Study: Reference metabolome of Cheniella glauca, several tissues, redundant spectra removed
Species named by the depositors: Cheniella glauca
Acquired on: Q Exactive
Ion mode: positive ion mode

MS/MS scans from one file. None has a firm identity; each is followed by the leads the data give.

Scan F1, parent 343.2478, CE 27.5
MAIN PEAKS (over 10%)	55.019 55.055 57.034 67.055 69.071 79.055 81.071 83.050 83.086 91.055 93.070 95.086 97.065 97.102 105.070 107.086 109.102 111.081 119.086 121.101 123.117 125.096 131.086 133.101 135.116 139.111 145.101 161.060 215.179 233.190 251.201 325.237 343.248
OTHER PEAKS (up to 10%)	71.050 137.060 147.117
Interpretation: Fragment formulas: 251.201 C16H27O2+, 109.102 C8H13+, 95.086 C7H11+, 81.071 C6H9+, 67.055 C5H7+, 55.055 C4H7+. C19H35O5+; most likely C19H34O5 as [M+H]+. No structure assigned. Confidence 0.80.

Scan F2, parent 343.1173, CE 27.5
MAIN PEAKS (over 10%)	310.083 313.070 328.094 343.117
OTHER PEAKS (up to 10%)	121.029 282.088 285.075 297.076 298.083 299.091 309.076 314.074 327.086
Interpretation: Assigned ions: 327.086 C18H15O6+, 313.070 C17H13O6+, 121.029 C7H5O2+. C19H19O6+; most likely C19H18O6 as [M+H]+. No structure assigned. Likely class: Flavonoids. Confidence 0.96.
Ranked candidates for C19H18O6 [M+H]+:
- zapotin, COc1cccc(OC)c1-c1cc(=O)c2c(OC)c(OC)ccc2o1: 11%
- something else: 89%

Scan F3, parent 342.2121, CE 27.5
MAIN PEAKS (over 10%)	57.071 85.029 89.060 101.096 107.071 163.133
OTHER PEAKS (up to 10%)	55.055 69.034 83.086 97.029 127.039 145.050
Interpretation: Main product ions: 163.133 C8H19O3+, 107.071 C4H11O3+, 89.060 C4H9O2+. Likely CCCCOCCOCCOC1OC(CO)C(O)C(O)C1O or a close isomer (C14H28O8, [M+NH4]+). Likely class: Organooxygen compounds. Confidence 0.74.
Ranked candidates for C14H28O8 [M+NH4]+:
- CCCCOCCOCCOC1OC(CO)C(O)C(O)C1O: 74%
- something else: 26%

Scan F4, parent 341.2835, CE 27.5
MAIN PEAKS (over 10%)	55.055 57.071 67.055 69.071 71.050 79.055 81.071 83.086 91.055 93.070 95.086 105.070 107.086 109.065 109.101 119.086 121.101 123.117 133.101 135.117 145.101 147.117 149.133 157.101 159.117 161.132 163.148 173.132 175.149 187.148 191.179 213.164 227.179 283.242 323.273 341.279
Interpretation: Mass differences fit H2O to 323.273. Fragments with one fitting formula: 121.101 C9H13+, 119.086 C9H11+, 107.086 C8H11+, 95.086 C7H11+, 93.070 C7H9+.

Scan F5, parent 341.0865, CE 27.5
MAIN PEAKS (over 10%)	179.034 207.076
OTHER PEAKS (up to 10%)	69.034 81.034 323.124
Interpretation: Tentatively Esculin, O=c1ccc2cc(OC3OC(CO)C(O)C(O)C3O)c(O)cc2o1 or a related isomer (C15H16O9, [M+H]+). Confidence 0.50.

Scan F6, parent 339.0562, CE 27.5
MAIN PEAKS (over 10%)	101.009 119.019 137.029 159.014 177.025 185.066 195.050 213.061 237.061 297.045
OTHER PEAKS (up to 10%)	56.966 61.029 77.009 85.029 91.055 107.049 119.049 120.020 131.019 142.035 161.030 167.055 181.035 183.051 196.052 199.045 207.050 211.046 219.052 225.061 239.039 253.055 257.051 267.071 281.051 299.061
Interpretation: Mass differences fit C2H2O to 297.045. Fragments with one fitting formula: 107.049 C7H7O+.

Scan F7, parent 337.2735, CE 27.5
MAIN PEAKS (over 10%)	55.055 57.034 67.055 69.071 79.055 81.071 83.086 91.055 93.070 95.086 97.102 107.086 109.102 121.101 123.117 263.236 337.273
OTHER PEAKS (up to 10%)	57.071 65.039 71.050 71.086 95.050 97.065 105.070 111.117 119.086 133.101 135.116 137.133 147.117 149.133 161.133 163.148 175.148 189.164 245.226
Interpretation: Fragments: 81.071 C6H9+, 67.055 C5H7+. Probably MG 18:2, C21H38O4, as [M+H-H2O]+. Confidence 0.70.

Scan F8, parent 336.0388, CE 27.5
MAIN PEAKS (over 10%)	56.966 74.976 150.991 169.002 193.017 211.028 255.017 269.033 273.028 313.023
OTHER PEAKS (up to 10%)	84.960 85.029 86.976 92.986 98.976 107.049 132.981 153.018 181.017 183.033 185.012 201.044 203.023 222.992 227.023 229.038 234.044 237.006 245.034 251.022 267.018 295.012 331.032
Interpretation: Likely calcium adduct ion: CaC13H14NO7+. Confidence 0.75.
